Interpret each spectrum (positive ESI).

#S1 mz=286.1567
# Dominant [>70%]
130.064 [C9H8N+ (loss of C7H12N2O2)]
# Minor [10-30%]
108.088 120.080 [C8H10N+ (loss of C8H10N2O2)] 170.061 171.069 183.062 215.024 223.051 224.918 228.880
# Trace [<10%]
97.064 109.097 227.064 243.025
ID: Likely formula C16H19N3O2 ([M+H]+, ion C16H20N3O2+). A better scan would help confirm this. Confidence 0.73. RT = 179 s

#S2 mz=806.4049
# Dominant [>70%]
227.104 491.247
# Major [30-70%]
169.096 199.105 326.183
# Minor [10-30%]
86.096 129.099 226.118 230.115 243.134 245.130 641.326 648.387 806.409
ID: Small ions: 86.096 C5H12N+. Possible markers: 86.096 (leucine or isoleucine immonium). RT = 184 s

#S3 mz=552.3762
# Dominant [>70%]
229.153 [C11H21N2O3+]
# Major [30-70%]
183.150
# Minor [10-30%]
211.147 [C16H19+] 230.158 325.232 [C14H33N2O6+] 343.243
# Trace [<10%]
172.026 212.150 230.060 272.102 [C14H14N3O3+] 289.200 342.244 441.060 509.312
ID: Likely formula C28H49N5O6 ([M+H]+, ion C28H50N5O6+). Class: Carboxylic acids and derivatives. Confidence 0.79. RT = 186 s.
Possible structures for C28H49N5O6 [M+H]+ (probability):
20% CCC(C)C(N)C(=O)N1CCCC1C(=O)NC(C(=O)N1CCCC1C(=O)NC(C(=O)O)C(C)CC)C(C)CC (in silico)
80% not listed

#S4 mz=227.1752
# Dominant [>70%]
86.096 [C5H12N+ (loss of C7H11NO2)]
# Major [30-70%]
154.158 [C10H20N+ (loss of C2H3NO2)]
# Minor [10-30%]
114.089 155.163 182.154 [C11H20NO+ (loss of CH3NO)] 227.176 [C12H23N2O2+ precursor]
# Trace [<10%]
83.068 90.946 98.099 113.117 113.992 124.018 124.083 140.920
ID: Likely formula C12H22N2O2 ([M+H]+, ion C12H23N2O2+). Class: Carboxylic acids and derivatives. Confidence 0.76. RT = 191 s

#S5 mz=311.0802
# Dominant [>70%]
156.077 [C6H10N3O2+ (piece *Nc1cc(OC)nc(OC)n1)]
# Major [30-70%]
92.049 [C6H6N+ (piece *c1ccc(N)cc1)] 108.044 [C6H6NO+] 156.012 [C6H6NO2S+ (piece *S(=O)(=O)c1ccc(N)cc1)]
# Minor [10-30%]
154.062 [C8H10O3+•] 157.079 218.023 [C6H8N3O4S+ (piece *S(=O)(=O)Nc1cc(OC)nc(OC)n1)] 311.084
# Trace [<10%]
109.045 141.052 173.057 230.080 245.101 295.106
ID: Likely Sulfadimethoxine, COc1cc(NS(=O)(=O)c2ccc(N)cc2)nc(OC)n1 (C12H14N4O4S, [M+H]+). Class: Benzene and substituted derivatives. Confidence 0.77. RT = 202 s.
Possible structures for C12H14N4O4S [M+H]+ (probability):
77% Sulfadimethoxine, COc1cc(NS(=O)(=O)c2ccc(N)cc2)nc(OC)n1
9% sulphamoprine, COc1cc(OC)nc(NS(=O)(=O)c2ccc(N)cc2)n1
5% Sulfadoxine, COc1ncnc(NS(=O)(=O)c2ccc(N)cc2)c1OC
9% not listed

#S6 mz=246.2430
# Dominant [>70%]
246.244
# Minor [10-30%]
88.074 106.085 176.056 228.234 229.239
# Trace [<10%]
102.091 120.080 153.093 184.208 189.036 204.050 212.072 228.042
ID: Small ions: 106.085 C4H12NO2+. RT = 218 s

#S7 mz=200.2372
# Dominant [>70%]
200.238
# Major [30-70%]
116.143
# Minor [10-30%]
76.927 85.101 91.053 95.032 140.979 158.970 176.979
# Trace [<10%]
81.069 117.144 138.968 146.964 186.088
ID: Small ions: 116.143 C7H18N+, 85.101 C6H13+. RT = 229 s

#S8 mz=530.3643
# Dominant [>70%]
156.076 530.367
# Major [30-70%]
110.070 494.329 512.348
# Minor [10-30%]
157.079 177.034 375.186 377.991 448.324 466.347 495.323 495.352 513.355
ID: Neutral losses: CH2O2 + H2O to 466.347. Small ions: 156.076 C6H10N3O2+, 110.070 C5H8N3+. Possible markers: 110.070 (histidine immonium). RT = 234 s

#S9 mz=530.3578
# Dominant [>70%]
156.077
# Major [30-70%]
110.072 [C5H8N3+] 494.340 512.345 [C30H46N3O4+ (loss of H2O)] 530.355 [C30H48N3O5+ precursor]
# Trace [<10%]
83.061 [C4H7N2+] 97.960 214.073 222.122 [C11H16N3O2+] 252.941 268.992 321.252 [C19H33N2O2+] 495.322 [C30H43N2O4+ (loss of H2O + NH3)] 513.354
ID: [M+H]+ of C30H47N3O5; a weak lead is His-DCA, CC(CCC(=O)NC(Cc1cnc[nH]1)C(=O)O)C1CCC2C3CCC4CC(O)CCC4(C)C3CC(O)C12C or something close to it. Class: Steroids and steroid derivatives. Confidence 0.69. RT = 235 s

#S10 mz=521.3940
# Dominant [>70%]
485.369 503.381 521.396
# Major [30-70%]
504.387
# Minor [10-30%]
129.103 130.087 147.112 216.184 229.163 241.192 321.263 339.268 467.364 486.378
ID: Composition C30H53N2O5+; not identified further. A better scan would help confirm this. RT = 235 s

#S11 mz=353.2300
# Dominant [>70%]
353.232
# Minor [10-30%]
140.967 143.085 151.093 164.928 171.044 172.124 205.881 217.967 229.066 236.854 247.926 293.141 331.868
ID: Best ion formula, uncertain: C20H33O5+. A better scan would help confirm this. RT = 244 s

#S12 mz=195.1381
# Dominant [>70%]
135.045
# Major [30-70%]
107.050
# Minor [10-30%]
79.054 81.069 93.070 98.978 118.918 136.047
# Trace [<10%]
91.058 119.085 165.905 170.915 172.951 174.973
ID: Best ion formula, uncertain: C12H19O2+. Much of the strong signal is not assigned to this ion. RT = 244 s

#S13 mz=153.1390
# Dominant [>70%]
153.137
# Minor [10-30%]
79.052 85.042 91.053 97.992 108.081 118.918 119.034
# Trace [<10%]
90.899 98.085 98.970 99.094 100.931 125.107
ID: Composition C9H17N2+; not identified further. A better scan would help confirm this. RT = 247 s

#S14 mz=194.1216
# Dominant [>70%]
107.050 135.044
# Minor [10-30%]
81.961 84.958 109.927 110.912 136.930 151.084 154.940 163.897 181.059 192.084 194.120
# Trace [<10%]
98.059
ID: No annotation. RT = 250 s

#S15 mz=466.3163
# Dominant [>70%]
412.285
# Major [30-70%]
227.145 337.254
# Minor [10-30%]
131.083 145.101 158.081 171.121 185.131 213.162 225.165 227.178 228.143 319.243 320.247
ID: Composition C26H44NO6+; not identified further. A better scan would help confirm this. RT = 255 s

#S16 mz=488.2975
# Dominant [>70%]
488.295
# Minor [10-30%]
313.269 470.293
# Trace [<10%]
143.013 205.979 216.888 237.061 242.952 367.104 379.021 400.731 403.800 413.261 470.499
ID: Composition C26H43NNaO6+; not identified further. A better scan would help confirm this. RT = 255 s

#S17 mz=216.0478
# Dominant [>70%]
201.024 [C11H7NOS+•] 216.048 [C12H10NOS+ precursor]
# Minor [10-30%]
145.067 161.040 202.026
# Trace [<10%]
92.900 123.064 128.062 [C10H8+•] 151.942 162.042 183.068 190.035 192.881 198.038
ID: Likely formula C12H9NOS ([M+H]+, ion C12H10NOS+). Confidence 0.78. RT = 260 s.
Possible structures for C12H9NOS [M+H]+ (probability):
11% 5-(4-methoxyphenyl)thiophene-2-carbonitrile, COc1ccc(-c2ccc(C#N)s2)cc1
89% not listed

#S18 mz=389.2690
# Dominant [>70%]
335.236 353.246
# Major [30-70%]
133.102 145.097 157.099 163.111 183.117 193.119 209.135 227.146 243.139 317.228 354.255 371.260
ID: Composition C24H37O4+; not identified further. A better scan would help confirm this. RT = 266 s

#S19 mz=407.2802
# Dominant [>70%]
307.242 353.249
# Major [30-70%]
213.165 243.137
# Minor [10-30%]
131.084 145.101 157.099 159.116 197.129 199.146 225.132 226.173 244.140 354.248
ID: Composition C24H39O5+; not identified further. A better scan would help confirm this. Much of the strong signal is not assigned to this ion. RT = 268 s

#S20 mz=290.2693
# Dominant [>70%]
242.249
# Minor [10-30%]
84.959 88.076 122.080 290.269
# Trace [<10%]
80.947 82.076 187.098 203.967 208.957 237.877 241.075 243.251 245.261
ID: Best ion formula, uncertain: C16H36NO3+. RT = 268 s

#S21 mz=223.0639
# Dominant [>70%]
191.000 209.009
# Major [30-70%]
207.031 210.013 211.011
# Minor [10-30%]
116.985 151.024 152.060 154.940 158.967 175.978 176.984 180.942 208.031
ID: Best ion formula, uncertain: C9H19S3+. A better scan would help confirm this. Much of the strong signal is not assigned to this ion. RT = 272 s

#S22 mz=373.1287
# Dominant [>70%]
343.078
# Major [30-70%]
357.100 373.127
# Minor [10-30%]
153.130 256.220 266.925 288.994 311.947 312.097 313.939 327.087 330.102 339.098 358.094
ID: Best ion formula, uncertain: C20H21O7+. Much of the strong signal is not assigned to this ion. RT = 276 s

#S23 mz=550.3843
# Dominant [>70%]
497.338 [C30H45N2O4+ (loss of 2 H2O + NH3)]
# Major [30-70%]
159.075 339.268 [C24H35O+] 498.338
# Minor [10-30%]
161.131 211.145 [C11H19N2O2+] 241.197 357.281 471.353 472.365 [C29H48N2O3+•] 532.375 [C30H50N3O5+ (loss of H2O)]
# Trace [<10%]
113.068 176.111 322.264
ID: [M+H]+ of C30H51N3O6; probably Citrulline-UDCA, CC(CCC(=O)NC(CCCNC(N)=O)C(=O)O)C1CCC2C3C(O)CC4CC(O)CCC4(C)C3CCC12C or a near isomer. Class: Steroids and steroid derivatives. Confidence 0.76. RT = 276 s.
Possible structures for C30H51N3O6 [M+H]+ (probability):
15% Citrulline-DCA, CC(CCC(=O)NC(CCCNC(N)=O)C(=O)O)C1CCC2C3CCC4CC(O)CCC4(C)C3CC(O)C12C
12% Citrulline-UDCA, CC(CCC(=O)NC(CCCNC(N)=O)C(=O)O)C1CCC2C3C(O)CC4CC(O)CCC4(C)C3CCC12C
73% not listed

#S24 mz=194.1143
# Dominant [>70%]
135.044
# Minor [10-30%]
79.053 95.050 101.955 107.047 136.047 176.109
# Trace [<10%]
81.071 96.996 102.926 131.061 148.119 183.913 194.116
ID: Not annotated. RT = 279 s

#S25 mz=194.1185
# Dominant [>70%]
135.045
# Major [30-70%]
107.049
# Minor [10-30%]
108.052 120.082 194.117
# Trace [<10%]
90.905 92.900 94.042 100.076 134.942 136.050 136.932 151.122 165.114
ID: Composition C11H16NO2+; not identified further. A better scan would help confirm this. RT = 280 s

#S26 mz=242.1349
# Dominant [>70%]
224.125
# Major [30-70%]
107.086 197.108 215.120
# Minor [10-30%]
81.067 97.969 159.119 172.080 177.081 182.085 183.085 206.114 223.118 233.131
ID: Neutral losses: 2 H2O to 206.114. RT = 290 s

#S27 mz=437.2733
# Dominant [>70%]
355.261 [C24H35O2+ (loss of CH6O2S)]
# Major [30-70%]
409.180
# Minor [10-30%]
199.150 [C12H23S+] 356.268 [C24H36O2+•] 393.156 427.188 434.286
# Trace [<10%]
107.087 125.100 175.149 227.178 [C17H23+] 255.207 373.272 [C24H37O3+ (loss of CH4OS)] 402.193
ID: Best ion formula, uncertain: C25H41O4S+. A better scan would help confirm this. Confidence 0.74. RT = 294 s

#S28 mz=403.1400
# Dominant [>70%]
373.093 [C19H17O8+ (loss of C2H6)]
# Minor [10-30%]
282.989 339.994 355.081 [C19H15O7+ (loss of C2H8O)] 358.068 374.100 [C19H18O8+•] 387.095 388.117 403.137 [C21H23O8+ precursor]
# Trace [<10%]
201.169 233.134 267.966 358.652 362.995
ID: [M+H]+ of C21H22O8; a weak lead is Nobiletin, COc1ccc(-c2cc(=O)c3c(OC)c(OC)c(OC)c(OC)c3o2)cc1OC or something close to it. Class: Flavonoids. Confidence 0.58. RT = 297 s.
Possible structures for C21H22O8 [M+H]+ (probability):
13% Nobiletin, COc1ccc(-c2cc(=O)c3c(OC)c(OC)c(OC)c(OC)c3o2)cc1OC
11% COc1ccc(OC)c(-c2cc(=O)c3c(OC)c(OC)c(OC)c(OC)c3o2)c1
76% not listed

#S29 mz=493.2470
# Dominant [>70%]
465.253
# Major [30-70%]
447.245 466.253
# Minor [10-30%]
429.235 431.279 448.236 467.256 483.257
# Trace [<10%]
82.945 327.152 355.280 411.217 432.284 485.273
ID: Best ion formula, uncertain: C27H33N4O5+. A better scan would help confirm this. RT = 297 s

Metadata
Sample origin: Enterococcus faecium
MS platform: maXis
Sample metadata: medium: fecal culture medium with bile salts; material: bacterial culture; time: 72 h anaerobic incubation; extract: methanol; strain: Enterococcus faecium TX0133a04; method: polar C18 reverse phase, positive ESI, maXis Q-ToF
Dataset: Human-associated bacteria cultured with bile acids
